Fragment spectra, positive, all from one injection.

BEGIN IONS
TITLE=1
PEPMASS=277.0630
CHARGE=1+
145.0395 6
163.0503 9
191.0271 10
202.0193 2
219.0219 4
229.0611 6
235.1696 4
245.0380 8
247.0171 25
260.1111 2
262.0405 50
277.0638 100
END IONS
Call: Reads as metal adduct ion. (p = 0.62). Observed at 94 s.

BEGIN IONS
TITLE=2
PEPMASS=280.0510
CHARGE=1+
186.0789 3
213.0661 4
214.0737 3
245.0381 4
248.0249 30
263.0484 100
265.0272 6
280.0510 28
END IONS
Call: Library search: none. No confident formula. Losses from the precursor: CH4O to 248.0249. Observed at 95 s.

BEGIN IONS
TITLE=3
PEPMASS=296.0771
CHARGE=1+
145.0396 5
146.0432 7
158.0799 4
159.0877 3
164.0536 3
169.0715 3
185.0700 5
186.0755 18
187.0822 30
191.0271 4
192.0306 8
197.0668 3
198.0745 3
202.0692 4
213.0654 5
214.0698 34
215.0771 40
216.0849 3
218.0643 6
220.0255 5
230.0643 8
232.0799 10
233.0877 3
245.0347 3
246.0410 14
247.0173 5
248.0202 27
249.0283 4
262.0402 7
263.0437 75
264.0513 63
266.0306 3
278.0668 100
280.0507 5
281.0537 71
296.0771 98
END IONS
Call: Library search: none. Tentative formulas, best first: C14H18NO2S2+ (score 0.34, explains 76%). Losses from the precursor: H2O to 278.0668, CH4O to 264.0513. Observed at 96 s.

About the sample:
Species: Amycolatopsis
Mass spectrometer: Q-Exactive
Preparation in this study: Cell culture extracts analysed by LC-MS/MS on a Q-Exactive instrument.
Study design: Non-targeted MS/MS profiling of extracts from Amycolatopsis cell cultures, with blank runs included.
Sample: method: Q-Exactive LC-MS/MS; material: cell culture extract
Project: Amycolatopsis Extracts
